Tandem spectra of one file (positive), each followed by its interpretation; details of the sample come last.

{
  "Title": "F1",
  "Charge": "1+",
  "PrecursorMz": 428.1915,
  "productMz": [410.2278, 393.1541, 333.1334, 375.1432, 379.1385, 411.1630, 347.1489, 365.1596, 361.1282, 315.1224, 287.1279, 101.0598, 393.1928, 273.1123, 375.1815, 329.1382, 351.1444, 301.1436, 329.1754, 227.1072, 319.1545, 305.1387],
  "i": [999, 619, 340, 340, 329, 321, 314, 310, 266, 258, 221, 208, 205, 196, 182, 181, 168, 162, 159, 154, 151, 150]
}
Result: C20H30NO9+; most likely C20H26O9 as [M+NH4]+. No structure assigned. Observed at 5.9 min.
Peak assignments: 393.1541 C20H25O8+ (loss of H2O + NH3); 379.1385 C19H23O8+ (loss of CH7NO); 375.1432 C20H23O7+ (loss of 2 H2O + NH3); 365.1596 C19H25O7+ (loss of CH5NO2); 361.1282 C19H21O7+ (loss of CH9NO2); 351.1444 C18H23O7+ (loss of C2H7NO2); 347.1489 C19H23O6+ (loss of CH7NO3); 333.1334 C18H21O6+ (loss of C2H9NO3); 329.1382 C19H21O5+ (loss of CH9NO4); 319.1545 C18H23O5+; 315.1224 C18H19O5+; 305.1387 C17H21O5+; 301.1436 C18H21O4+; 287.1279 C17H19O4+; 227.1072 C15H15O2+; 101.0598 C5H9O2+

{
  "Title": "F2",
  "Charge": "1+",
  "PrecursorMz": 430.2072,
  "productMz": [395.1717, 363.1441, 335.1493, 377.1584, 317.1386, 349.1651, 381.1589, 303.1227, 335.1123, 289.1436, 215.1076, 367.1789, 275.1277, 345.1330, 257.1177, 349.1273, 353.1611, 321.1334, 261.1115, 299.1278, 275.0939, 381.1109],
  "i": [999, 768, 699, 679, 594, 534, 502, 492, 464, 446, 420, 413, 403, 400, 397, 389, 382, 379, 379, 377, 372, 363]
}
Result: C20H32NO9+; most likely C20H28O9 as [M+NH4]+. No structure assigned. Observed at 6.3 min.
Peak assignments: 363.1441 C19H23O7+ (loss of CH9NO2); 349.1651 C19H25O6+ (loss of CH7NO3); 345.1330 C19H21O6+ (loss of CH11NO3); 335.1493 C18H23O6+ (loss of C2H9NO3); 335.1123 C17H19O7+ (loss of C3H13NO2); 321.1334 C17H21O6+; 317.1386 C18H21O5+; 303.1227 C17H19O5+; 299.1278 C18H19O4+; 289.1436 C17H21O4+; 215.1076 C14H15O2+

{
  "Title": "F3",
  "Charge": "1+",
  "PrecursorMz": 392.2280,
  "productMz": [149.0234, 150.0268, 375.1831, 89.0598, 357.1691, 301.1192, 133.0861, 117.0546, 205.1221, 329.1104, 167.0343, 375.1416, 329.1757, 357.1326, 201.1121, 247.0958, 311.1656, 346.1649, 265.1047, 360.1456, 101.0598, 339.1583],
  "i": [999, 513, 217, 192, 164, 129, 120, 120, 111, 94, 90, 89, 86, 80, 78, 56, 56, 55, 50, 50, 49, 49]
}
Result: Tentative composition C18H34NO8+. Observed at 6.4 min.
Peak assignments: 205.1221 C13H17O2+; 201.1121 C10H17O4+; 167.0343 C8H7O4+; 149.0234 C8H5O3+; 133.0861 C6H13O3+; 117.0546 C5H9O3+; 101.0598 C5H9O2+; 89.0598 C4H9O2+

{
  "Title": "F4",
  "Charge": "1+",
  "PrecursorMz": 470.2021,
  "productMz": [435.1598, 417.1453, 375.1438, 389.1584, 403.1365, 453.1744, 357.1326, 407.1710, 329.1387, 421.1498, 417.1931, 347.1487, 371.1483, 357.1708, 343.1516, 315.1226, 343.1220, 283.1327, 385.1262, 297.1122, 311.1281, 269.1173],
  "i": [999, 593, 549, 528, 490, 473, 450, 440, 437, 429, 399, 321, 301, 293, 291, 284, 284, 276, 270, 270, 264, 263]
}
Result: C22H32NO10+; most likely C22H28O10 as [M+NH4]+. No structure assigned. Observed at 5.9 min.
Peak assignments: 421.1498 C21H25O9+ (loss of CH7NO); 407.1710 C21H27O8+ (loss of CH5NO2); 375.1438 C20H23O7+ (loss of C2H9NO3); 371.1483 C21H23O6+ (loss of CH9NO4); 357.1708 C21H25O5+; 357.1326 C20H21O6+; 347.1487 C19H23O6+; 329.1387 C19H21O5+; 311.1281 C19H19O4+

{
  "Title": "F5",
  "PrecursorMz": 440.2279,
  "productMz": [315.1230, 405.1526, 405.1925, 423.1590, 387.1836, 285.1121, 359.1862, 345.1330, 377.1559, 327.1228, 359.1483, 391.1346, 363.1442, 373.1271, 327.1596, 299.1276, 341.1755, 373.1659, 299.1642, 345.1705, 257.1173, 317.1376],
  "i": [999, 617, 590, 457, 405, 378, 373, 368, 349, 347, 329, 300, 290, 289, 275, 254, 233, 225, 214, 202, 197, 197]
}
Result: C22H34NO8+; most likely C22H30O8 as [M+NH4]+. No structure assigned. Observed at 6.3 min.

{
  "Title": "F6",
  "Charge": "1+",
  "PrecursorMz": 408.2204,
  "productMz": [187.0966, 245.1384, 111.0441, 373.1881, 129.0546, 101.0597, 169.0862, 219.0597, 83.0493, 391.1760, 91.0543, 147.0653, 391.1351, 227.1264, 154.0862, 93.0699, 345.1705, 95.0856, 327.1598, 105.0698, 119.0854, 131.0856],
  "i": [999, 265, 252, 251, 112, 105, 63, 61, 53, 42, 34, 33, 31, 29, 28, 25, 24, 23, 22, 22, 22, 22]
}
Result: Low-mass fragments fit 169.0862 C9H13O3+, 129.0546 C6H9O3+, 111.0441 C6H7O2+, 101.0597 C5H9O2+, 83.0493 C5H7O+. Ranked ion formulas (unconfirmed): C22H34NO4S+ 0.33. Observed at 6.6 min.

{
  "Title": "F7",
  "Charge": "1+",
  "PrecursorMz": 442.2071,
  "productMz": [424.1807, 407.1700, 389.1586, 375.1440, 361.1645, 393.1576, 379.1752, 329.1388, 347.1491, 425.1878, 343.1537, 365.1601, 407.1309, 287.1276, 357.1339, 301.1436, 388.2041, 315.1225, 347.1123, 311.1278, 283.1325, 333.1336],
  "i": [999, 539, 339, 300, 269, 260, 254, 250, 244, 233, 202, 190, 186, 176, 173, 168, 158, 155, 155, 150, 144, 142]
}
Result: C21H32NO9+; most likely C21H28O9 as [M+NH4]+. No structure assigned. Observed at 6.0 min.
Peak assignments: 407.1700 C21H27O8+ (loss of H2O + NH3); 379.1752 C20H27O7+ (loss of CH5NO2); 375.1440 C20H23O7+ (loss of CH9NO2); 365.1601 C19H25O7+ (loss of C2H7NO2); 361.1645 C20H25O6+ (loss of CH7NO3); 357.1339 C20H21O6+ (loss of CH11NO3); 347.1491 C19H23O6+ (loss of C2H9NO3); 347.1123 C18H19O7+ (loss of C3H13NO2); 343.1537 C20H23O5+ (loss of CH9NO4); 333.1336 C18H21O6+; 329.1388 C19H21O5+; 315.1225 C18H19O5+; 311.1278 C19H19O4+; 301.1436 C18H21O4+; 283.1325 C18H19O3+

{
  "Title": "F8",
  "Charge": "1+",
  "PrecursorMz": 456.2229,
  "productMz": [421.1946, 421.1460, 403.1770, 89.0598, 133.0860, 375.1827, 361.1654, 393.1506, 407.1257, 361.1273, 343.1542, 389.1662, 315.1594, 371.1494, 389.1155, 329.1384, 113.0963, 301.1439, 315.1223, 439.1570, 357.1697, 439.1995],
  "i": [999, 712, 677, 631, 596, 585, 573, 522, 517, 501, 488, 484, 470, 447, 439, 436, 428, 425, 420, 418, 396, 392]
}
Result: Ion formula C22H34NO9+; adduct and structure open. A better scan would help confirm this. Observed at 6.2 min.

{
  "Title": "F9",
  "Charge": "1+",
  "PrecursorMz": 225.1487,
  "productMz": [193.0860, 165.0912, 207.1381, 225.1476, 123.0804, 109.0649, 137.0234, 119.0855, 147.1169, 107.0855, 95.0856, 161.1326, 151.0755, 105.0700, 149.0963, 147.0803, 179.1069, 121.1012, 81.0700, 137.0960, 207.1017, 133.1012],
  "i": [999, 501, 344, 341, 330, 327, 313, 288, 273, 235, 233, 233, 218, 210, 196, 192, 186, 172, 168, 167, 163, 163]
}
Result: Ion formula C13H21O3+; adduct and structure open. May be an in-source fragment. Observed at 6.3 min.
Peak assignments: 225.1476 precursor; 207.1381 C13H19O2+ (loss of H2O); 179.1069 C11H15O2+ (loss of C2H6O); 165.0912 C10H13O2+ (loss of C3H8O); 161.1326 C12H17+ (loss of CH2O2 + H2O); 151.0755 C9H11O2+ (loss of C4H10O); 149.0963 C10H13O+ (loss of C3H8O2); 147.1169 C11H15+ (loss of C2H6O3); 147.0803 C10H11O+ (loss of C3H10O2); 137.0960 C9H13O+ (loss of C4H8O2); 133.1012 C10H13+ (loss of C3H8O3); 123.0804 C8H11O+; 121.1012 C9H13+; 119.0855 C9H11+; 109.0649 C7H9O+; 107.0855 C8H11+; 105.0700 C8H9+; 95.0856 C7H11+; 81.0700 C6H9+

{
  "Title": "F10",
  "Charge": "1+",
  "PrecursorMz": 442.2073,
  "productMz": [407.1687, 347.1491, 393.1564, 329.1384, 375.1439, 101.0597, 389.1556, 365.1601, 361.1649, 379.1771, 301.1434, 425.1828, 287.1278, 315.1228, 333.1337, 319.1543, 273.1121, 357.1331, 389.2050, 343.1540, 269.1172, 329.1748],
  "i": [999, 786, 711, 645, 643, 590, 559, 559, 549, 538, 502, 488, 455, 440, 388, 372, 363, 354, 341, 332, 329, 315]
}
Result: Ion formula C21H32NO9+; adduct and structure open. Observed at 6.6 min.
Peak assignments: 389.2050 C18H31NO8+•; 375.1439 C20H23O7+ (loss of CH9NO2); 365.1601 C19H25O7+ (loss of C2H7NO2); 361.1649 C20H25O6+ (loss of CH7NO3); 357.1331 C20H21O6+ (loss of CH11NO3); 347.1491 C19H23O6+ (loss of C2H9NO3); 343.1540 C20H23O5+ (loss of CH9NO4); 333.1337 C18H21O6+; 329.1748 C20H25O4+; 329.1384 C19H21O5+; 319.1543 C18H23O5+; 315.1228 C18H19O5+; 301.1434 C18H21O4+; 101.0597 C5H9O2+

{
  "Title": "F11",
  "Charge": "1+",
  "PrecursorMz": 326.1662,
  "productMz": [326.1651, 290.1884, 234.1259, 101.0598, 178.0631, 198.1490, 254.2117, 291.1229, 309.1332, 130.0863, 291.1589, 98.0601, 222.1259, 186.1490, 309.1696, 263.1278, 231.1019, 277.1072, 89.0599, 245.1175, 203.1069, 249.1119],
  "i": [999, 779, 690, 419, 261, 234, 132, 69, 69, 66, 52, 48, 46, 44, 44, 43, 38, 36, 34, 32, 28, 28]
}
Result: Low-mass fragments fit 101.0598 C5H9O2+, 98.0601 C5H8NO+. Observed at 6.4 min.

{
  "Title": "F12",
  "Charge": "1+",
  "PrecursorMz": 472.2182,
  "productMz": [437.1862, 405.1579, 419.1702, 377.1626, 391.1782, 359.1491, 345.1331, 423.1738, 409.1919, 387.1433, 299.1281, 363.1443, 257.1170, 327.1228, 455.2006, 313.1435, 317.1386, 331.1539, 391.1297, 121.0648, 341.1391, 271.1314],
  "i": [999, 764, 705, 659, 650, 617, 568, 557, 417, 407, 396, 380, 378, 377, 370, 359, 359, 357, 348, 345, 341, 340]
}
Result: C22H34NO10+; most likely C22H30O10 as [M+NH4]+. No structure assigned. Observed at 6.2 min.

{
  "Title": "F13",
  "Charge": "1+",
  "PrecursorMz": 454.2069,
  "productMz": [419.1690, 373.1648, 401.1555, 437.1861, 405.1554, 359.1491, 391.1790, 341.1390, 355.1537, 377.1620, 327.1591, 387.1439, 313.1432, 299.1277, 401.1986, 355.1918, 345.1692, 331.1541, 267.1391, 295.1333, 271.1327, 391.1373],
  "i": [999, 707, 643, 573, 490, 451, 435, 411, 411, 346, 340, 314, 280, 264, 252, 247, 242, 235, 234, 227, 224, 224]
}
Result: C22H32NO9+; most likely C22H28O9 as [M+NH4]+. No structure assigned. Observed at 6.0 min.
Peak assignments: 405.1554 C21H25O8+ (loss of CH7NO); 387.1439 C21H23O7+ (loss of CH9NO2); 373.1648 C21H25O6+ (loss of CH7NO3); 359.1491 C20H23O6+ (loss of C2H9NO3); 355.1537 C21H23O5+ (loss of CH9NO4); 345.1692 C20H25O5+; 341.1390 C20H21O5+; 331.1541 C19H23O5+; 327.1591 C20H23O4+; 313.1432 C19H21O4+; 295.1333 C19H19O3+; 271.1327 C17H19O3+

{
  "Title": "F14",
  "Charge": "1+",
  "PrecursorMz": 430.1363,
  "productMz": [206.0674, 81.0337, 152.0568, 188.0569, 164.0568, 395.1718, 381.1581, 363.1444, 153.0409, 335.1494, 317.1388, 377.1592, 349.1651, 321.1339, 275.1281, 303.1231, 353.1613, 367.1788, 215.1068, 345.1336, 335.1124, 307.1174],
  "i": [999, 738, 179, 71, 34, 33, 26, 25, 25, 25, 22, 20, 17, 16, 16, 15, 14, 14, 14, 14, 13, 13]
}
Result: Low-mass fragments fit 81.0337 C5H5O+. Observed at 6.4 min.

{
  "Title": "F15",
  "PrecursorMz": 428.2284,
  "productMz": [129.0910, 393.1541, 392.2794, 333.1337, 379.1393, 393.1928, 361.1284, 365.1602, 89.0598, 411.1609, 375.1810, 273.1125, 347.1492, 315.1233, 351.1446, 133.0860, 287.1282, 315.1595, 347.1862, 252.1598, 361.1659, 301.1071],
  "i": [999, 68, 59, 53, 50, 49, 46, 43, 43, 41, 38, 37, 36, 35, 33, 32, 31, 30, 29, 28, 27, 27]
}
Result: C21H34NO8+; most likely C21H30O8 as [M+NH4]+. No structure assigned. Observed at 6.4 min.
Peak assignments: 365.1602 C19H25O7+ (loss of C2H9NO); 333.1337 C18H21O6+ (loss of C3H13NO2); 129.0910 C7H13O2+; 89.0598 C4H9O2+

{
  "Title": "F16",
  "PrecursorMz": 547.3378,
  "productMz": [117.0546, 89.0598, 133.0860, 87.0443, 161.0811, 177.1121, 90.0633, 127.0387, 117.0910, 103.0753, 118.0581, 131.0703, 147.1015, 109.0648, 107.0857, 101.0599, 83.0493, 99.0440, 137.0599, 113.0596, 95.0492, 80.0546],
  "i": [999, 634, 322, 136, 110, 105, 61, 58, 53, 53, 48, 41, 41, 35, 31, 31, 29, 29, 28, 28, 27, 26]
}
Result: Low-mass fragments fit 161.0811 C7H13O4+, 133.0860 C6H13O3+, 127.0387 C6H7O3+, 117.0910 C6H13O2+, 117.0546 C5H9O3+, 103.0753 C5H11O2+, 89.0598 C4H9O2+, 87.0443 C4H7O2+. Observed at 6.0 min.

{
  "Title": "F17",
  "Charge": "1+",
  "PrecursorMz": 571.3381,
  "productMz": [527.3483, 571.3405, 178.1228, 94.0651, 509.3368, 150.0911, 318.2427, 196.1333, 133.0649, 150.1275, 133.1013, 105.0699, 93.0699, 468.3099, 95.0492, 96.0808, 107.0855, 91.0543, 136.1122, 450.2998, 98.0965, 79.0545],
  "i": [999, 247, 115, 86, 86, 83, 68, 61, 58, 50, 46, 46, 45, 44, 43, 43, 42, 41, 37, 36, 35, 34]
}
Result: C32H47N2O7+; most likely C32H46N2O7 as [M+H]+. No structure assigned. Observed at 6.4 min.
Peak assignments: 571.3405 precursor; 527.3483 C31H47N2O5+ (loss of CO2); 509.3368 C31H45N2O4+ (loss of CH2O3); 468.3099 C29H42NO4+; 318.2427 C20H32NO2+; 196.1333 C11H18NO2+; 178.1228 C11H16NO+; 150.1275 C10H16N+; 150.0911 C9H12NO+; 133.1013 C10H13+; 133.0649 C9H9O+; 107.0855 C8H11+; 105.0699 C8H9+; 96.0808 C6H10N+; 95.0492 C6H7O+; 94.0651 C6H8N+; 93.0699 C7H9+; 91.0543 C7H7+

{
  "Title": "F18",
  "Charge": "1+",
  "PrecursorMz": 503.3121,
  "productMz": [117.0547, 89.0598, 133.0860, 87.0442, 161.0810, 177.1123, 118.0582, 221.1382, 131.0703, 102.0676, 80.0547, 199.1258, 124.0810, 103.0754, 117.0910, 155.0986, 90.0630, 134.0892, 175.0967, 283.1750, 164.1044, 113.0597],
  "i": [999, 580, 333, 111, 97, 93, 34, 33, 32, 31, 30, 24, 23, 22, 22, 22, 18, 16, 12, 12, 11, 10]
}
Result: Low-mass fragments fit 161.0810 C7H13O4+, 133.0860 C6H13O3+, 117.0547 C5H9O3+, 89.0598 C4H9O2+, 87.0442 C4H7O2+. Ranked ion formulas (unconfirmed): C28H43N2O6+ 0.48. Observed at 5.8 min.

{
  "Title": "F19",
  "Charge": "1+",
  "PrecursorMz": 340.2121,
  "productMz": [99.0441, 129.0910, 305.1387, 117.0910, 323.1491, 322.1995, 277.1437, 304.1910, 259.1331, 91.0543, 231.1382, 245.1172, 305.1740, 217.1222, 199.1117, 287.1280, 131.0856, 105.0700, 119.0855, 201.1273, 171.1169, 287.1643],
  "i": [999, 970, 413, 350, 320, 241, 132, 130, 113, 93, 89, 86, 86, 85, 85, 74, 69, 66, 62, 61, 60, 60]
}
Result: C18H30NO5+; most likely C18H29NO5 as [M+H]+. No structure assigned. Observed at 6.1 min.
Peak assignments: 305.1740 C18H25O4+ (loss of H2O + NH3); 304.1910 C18H26NO3+ (loss of 2 H2O); 287.1643 C18H23O3+ (loss of 2 H2O + NH3); 277.1437 C16H21O4+ (loss of C2H9NO); 259.1331 C16H19O3+ (loss of C2H11NO2); 245.1172 C15H17O3+ (loss of C3H13NO2); 231.1382 C15H19O2+; 171.1169 C13H15+; 131.0856 C10H11+; 129.0910 C7H13O2+; 119.0855 C9H11+; 117.0910 C6H13O2+; 105.0700 C8H9+; 99.0441 C5H7O2+; 91.0543 C7H7+

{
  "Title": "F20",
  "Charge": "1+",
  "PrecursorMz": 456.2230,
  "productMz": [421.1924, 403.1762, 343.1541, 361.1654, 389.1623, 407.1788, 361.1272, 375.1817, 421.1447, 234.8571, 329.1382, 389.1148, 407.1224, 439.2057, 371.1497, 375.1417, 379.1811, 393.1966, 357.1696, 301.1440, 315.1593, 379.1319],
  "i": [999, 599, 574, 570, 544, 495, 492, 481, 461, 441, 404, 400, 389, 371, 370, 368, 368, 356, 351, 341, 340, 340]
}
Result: C22H34NO9+; most likely C22H30O9 as [M+NH4]+. No structure assigned. Observed at 6.5 min.

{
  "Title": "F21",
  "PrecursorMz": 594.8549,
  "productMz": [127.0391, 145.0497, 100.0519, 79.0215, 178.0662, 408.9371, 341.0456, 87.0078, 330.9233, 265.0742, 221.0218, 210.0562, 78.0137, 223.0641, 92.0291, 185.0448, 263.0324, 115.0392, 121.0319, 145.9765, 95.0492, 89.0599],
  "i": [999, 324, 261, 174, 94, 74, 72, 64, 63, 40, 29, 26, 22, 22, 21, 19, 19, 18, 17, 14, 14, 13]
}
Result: Low-mass fragments fit 145.0497 C6H9O4+, 127.0391 C6H7O3+, 87.0078 C3H3O3+. Observed at 6.1 min.

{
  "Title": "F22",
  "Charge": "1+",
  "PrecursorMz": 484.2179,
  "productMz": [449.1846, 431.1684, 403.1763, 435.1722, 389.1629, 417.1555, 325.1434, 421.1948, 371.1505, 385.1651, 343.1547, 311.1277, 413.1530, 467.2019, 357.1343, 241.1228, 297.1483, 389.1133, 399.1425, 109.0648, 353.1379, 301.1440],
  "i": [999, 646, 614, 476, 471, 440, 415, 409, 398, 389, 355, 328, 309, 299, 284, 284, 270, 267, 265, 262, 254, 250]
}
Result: Ion formula C23H34NO10+; adduct and structure open. Observed at 5.9 min.

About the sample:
Source given for the study: Ocean Environmental Samples
MS platform: Q Exactive
Sample: method: Q Exactive LC-MS
Data set: 220420 PlumesBlooms EnvMetabOrbi
MassIVE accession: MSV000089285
